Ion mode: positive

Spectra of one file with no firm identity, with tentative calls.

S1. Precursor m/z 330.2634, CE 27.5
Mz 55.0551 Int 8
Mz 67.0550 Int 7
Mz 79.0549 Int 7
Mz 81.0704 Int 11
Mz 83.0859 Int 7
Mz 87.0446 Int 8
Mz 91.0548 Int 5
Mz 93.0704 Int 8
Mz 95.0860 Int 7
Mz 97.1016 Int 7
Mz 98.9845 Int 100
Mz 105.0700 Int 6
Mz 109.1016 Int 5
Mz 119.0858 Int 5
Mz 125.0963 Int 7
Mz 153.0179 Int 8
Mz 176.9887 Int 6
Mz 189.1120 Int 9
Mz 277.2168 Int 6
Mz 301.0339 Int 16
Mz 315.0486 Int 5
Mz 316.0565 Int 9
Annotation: Ion C18H36NO4+, likely [M+NH4]+ of C18H32O4; structure open. Some main peaks are unassigned, so the spectrum may be mixed.

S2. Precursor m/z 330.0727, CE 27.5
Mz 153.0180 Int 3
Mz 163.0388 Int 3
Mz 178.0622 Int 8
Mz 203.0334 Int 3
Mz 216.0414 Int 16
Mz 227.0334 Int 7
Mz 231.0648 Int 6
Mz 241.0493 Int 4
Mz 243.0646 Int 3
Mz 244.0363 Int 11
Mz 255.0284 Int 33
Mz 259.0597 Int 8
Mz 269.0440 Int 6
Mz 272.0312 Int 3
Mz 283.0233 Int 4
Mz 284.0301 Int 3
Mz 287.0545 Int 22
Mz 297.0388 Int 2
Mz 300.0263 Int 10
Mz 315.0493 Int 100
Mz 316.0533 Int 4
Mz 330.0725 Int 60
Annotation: Tentative formulas, best first: C13H17NO7P+ (94% of fragment height); C10H17N3NaO6S+ (97% of fragment height). The first would be C13H16NO7P as [M+H]+. If C13H17NO7P+: fragment formulas: 300.0263 C11H11NO7P+, 244.0363 C9H11NO5P+, 231.0648 C13H11O4+, 227.0334 C13H7O4+, 216.0414 C8H11NO4P+, 178.0622 C6H13NO3P+. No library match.

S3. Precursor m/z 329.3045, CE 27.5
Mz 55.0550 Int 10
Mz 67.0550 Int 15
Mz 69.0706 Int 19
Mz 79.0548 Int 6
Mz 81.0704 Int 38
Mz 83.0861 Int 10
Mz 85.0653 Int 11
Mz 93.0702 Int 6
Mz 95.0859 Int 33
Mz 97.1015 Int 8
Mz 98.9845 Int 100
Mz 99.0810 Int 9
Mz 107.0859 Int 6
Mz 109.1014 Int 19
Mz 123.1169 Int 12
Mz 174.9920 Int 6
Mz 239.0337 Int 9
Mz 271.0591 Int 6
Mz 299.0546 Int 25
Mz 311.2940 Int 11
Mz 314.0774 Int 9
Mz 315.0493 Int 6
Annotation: Ion C20H41O3+, likely [M+H]+ of C20H40O3; structure open.
Fragment ions: 311.2940 C20H39O2+; 123.1169 C9H15+; 109.1014 C8H13+; 107.0859 C8H11+; 99.0810 C6H11O+; 97.1015 C7H13+; 95.0859 C7H11+; 93.0702 C7H9+; 85.0653 C5H9O+; 83.0861 C6H11+; 81.0704 C6H9+; 79.0548 C6H7+; 69.0706 C5H9+; 67.0550 C5H7+; 55.0550 C4H7+

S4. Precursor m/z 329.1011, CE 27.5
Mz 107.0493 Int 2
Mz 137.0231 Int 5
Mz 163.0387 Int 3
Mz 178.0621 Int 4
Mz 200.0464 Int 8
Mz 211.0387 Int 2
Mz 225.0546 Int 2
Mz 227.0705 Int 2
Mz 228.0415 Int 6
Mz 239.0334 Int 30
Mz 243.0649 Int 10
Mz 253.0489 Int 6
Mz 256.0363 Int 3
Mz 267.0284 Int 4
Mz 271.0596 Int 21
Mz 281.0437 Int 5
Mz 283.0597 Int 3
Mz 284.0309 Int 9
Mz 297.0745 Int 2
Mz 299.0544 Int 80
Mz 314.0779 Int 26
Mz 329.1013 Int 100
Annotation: Tentatively 7-Hydroxy-2',4',5'-trimethoxyisoflavone, COc1cc(OC)c(-c2coc3cc(O)ccc3c2=O)cc1OC or a related isomer (C18H16O6, [M+H]+).
Chance of each structure for C18H16O6 [M+H]+: 7-Hydroxy-2',4',5'-trimethoxyisoflavone, COc1cc(OC)c(-c2coc3cc(O)ccc3c2=O)cc1OC, p=0.34; other, p=0.66
Fragment ions: 329.1013 precursor; 314.0779 C17H14O6+•; 299.0544 C16H11O6+; 281.0437 C16H9O5+; 271.0596 C15H11O5+; 253.0489 C15H9O4+; 243.0649 C14H11O4+; 137.0231 C7H5O3+

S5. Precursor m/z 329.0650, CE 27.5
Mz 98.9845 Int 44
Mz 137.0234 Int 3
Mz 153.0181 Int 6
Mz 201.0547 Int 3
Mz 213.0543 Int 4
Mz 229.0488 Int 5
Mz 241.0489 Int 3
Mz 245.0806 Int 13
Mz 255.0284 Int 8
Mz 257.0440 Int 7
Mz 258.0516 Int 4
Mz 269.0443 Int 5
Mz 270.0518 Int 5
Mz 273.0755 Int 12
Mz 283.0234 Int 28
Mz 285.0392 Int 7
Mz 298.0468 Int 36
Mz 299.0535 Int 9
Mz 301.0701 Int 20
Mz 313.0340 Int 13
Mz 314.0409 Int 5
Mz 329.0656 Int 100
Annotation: Ion C17H13O7+, likely [M+H]+ of C17H12O7; structure open.
Fragment ions: 329.0656 precursor; 314.0409 C16H10O7+•; 313.0340 C16H9O7+; 301.0701 C16H13O6+; 298.0468 C16H10O6+•; 285.0392 C15H9O6+; 273.0755 C15H13O5+; 270.0518 C15H10O5+•; 269.0443 C15H9O5+; 257.0440 C14H9O5+; 245.0806 C14H13O4+; 241.0489 C14H9O4+; 229.0488 C13H9O4+; 213.0543 C13H9O3+; 201.0547 C12H9O3+; 153.0181 C7H5O4+; 137.0234 C7H5O3+

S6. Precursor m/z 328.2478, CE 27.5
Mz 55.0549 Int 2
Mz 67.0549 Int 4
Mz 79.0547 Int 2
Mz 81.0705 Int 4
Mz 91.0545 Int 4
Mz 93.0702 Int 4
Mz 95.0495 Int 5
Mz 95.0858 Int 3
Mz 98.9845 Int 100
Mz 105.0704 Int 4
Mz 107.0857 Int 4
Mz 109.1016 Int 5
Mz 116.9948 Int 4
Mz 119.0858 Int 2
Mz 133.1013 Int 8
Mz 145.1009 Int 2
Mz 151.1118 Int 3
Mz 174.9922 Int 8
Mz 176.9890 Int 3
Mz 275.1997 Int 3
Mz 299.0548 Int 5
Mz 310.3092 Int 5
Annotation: Ion C18H34NO4+, likely [M+NH4]+ of C18H30O4; structure open. Some main peaks are unassigned, so the spectrum may be mixed.

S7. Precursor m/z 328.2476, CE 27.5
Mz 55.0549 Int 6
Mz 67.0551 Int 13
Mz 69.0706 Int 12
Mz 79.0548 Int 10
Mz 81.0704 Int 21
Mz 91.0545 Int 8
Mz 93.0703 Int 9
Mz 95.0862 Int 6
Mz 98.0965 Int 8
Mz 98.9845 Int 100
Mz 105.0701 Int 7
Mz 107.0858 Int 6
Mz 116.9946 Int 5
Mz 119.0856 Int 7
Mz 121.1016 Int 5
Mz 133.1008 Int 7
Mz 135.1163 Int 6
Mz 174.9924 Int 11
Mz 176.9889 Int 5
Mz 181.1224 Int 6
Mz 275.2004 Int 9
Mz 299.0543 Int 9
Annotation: Ion C18H34NO4+, likely [M+NH4]+ of C18H30O4; structure open. Some main peaks are unassigned, so the spectrum may be mixed.

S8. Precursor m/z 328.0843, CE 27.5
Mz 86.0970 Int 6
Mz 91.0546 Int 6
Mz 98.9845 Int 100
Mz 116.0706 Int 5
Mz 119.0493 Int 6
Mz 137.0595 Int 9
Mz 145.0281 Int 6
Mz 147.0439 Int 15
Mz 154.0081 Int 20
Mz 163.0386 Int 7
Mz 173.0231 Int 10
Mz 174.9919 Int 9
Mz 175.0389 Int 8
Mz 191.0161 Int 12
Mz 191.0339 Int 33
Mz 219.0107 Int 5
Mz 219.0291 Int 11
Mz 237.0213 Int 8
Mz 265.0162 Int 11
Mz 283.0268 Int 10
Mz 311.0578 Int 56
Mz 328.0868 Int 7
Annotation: Mass differences fit NH3 to 311.0578, C2H7N to 283.0268. By mass alone: 116.0706 C5H10NO2+, 91.0546 C7H7+. No confident formula. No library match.

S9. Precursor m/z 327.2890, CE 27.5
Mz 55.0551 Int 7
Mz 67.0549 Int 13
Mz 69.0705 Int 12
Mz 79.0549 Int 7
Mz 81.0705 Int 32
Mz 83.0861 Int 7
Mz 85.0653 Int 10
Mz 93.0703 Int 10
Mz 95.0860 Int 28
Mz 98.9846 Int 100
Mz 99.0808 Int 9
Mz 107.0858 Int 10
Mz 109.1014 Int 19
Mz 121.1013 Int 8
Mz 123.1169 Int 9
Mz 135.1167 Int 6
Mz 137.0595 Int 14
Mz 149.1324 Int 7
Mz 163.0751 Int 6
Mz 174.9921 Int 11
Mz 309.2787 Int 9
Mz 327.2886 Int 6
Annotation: Ion C20H39O3+, likely [M+H]+ of C20H38O3; structure open.

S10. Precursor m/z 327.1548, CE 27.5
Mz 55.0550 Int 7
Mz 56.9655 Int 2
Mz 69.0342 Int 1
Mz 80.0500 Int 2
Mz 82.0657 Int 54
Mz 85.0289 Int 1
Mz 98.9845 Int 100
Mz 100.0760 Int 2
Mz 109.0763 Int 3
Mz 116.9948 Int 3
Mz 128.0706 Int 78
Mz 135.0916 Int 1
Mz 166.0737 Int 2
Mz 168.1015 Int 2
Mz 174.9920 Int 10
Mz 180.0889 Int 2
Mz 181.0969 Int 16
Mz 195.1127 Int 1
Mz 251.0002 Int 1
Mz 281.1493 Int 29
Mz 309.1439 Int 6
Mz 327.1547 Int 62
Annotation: Ion C15H23N2O6+, likely [M+H]+ of C15H22N2O6; structure open.
Fragment ions: 327.1547 precursor; 309.1439 C15H21N2O5+; 281.1493 C14H21N2O4+; 181.0969 C9H13N2O2+; 128.0706 C6H10NO2+; 82.0657 C5H8N+; 55.0550 C4H7+

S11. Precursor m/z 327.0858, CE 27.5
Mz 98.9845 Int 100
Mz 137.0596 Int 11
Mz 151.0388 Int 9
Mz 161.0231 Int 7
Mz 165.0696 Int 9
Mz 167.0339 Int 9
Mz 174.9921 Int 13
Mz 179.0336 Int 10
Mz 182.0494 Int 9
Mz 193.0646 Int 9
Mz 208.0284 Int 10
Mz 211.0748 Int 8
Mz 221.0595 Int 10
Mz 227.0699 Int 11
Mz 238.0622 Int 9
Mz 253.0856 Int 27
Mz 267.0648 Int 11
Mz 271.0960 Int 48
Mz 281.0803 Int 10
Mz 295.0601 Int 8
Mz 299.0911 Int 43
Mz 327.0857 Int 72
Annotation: Ion C18H15O6+, likely [M+H]+ of C18H14O6; structure open.
Chance of each structure for C18H14O6 [M+H]+: COc1cc(C=C2OC(=O)C(c3ccc(O)cc3)=C2O)ccc1O, p=0.21; COc1cc(C2=CC(=Cc3ccc(O)c(O)c3)C(=O)O2)ccc1O, p=0.15; other, p=0.64
Fragment ions: 327.0857 precursor; 299.0911 C17H15O5+; 295.0601 C17H11O5+; 281.0803 C17H13O4+; 271.0960 C16H15O4+; 267.0648 C16H11O4+; 253.0856 C16H13O3+; 227.0699 C14H11O3+; 221.0595 C15H9O2+; 211.0748 C14H11O2+; 193.0646 C14H9O+; 179.0336 C9H7O4+; 167.0339 C8H7O4+; 165.0696 C13H9+; 161.0231 C9H5O3+; 151.0388 C8H7O3+; 137.0596 C8H9O2+

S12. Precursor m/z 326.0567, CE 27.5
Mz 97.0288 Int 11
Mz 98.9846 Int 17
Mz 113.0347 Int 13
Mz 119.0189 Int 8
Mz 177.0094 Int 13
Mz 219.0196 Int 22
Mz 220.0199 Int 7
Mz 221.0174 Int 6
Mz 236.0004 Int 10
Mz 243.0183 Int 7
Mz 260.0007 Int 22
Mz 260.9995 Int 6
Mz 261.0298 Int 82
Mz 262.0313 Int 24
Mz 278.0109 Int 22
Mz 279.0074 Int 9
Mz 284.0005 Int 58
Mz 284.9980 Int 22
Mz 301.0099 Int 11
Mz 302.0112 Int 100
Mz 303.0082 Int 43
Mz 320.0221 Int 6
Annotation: By mass alone: 113.0347 C4H5N2O2+, 97.0288 C5H5O2+. No confident formula. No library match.

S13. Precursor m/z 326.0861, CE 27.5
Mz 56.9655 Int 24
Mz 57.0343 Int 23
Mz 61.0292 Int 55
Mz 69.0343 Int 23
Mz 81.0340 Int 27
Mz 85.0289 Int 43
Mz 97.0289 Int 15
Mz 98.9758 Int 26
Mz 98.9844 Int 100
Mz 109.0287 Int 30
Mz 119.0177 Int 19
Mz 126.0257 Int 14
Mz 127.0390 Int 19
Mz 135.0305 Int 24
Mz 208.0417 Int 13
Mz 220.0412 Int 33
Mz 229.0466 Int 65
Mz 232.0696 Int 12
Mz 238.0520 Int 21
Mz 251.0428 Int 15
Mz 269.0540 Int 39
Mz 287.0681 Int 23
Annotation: By mass alone: 127.0390 C6H7O3+, 109.0287 C6H5O2+, 97.0289 C5H5O2+, 85.0289 C4H5O2+, 81.0340 C5H5O+. No confident formula. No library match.

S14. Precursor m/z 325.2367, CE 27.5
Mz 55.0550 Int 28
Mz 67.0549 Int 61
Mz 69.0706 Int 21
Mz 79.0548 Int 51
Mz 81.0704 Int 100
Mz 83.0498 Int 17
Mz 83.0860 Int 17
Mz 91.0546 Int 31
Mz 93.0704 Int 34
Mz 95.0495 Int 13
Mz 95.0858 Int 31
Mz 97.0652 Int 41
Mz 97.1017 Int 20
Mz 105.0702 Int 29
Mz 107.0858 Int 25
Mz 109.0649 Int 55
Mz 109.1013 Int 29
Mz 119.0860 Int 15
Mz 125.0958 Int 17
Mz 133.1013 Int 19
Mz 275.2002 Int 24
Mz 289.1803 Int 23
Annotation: Ion C19H33O4+, likely [M+H]+ of C19H32O4; structure open.
Fragment ions: 275.2002 C18H27O2+; 133.1013 C10H13+; 125.0958 C8H13O+; 119.0860 C9H11+; 109.1013 C8H13+; 109.0649 C7H9O+; 107.0858 C8H11+; 105.0702 C8H9+; 97.1017 C7H13+; 97.0652 C6H9O+; 95.0858 C7H11+; 95.0495 C6H7O+; 93.0704 C7H9+; 91.0546 C7H7+; 83.0860 C6H11+; 83.0498 C5H7O+; 81.0704 C6H9+; 79.0548 C6H7+; 69.0706 C5H9+; 67.0549 C5H7+; 55.0550 C4H7+

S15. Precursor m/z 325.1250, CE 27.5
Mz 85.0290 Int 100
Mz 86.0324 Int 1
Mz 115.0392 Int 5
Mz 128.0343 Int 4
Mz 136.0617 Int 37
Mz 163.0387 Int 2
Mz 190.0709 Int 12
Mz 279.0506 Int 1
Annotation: Ion formula probably C12H17N6O5+.
Chance of each structure for C12H16N6O5 [M+H]+: Nc1ncnc2c1ncn2C1OC(C(=O)NCCO)C(O)C1O, p=0.34; NCC(=O)OC1C(CO)OC(n2cnc3c(N)ncnc32)C1O, p=0.04; other, p=0.62
Fragment ions: 190.0709 C7H12NO5+; 136.0617 C5H6N5+; 128.0343 C5H6NO3+; 115.0392 C5H7O3+; 85.0290 C4H5O2+
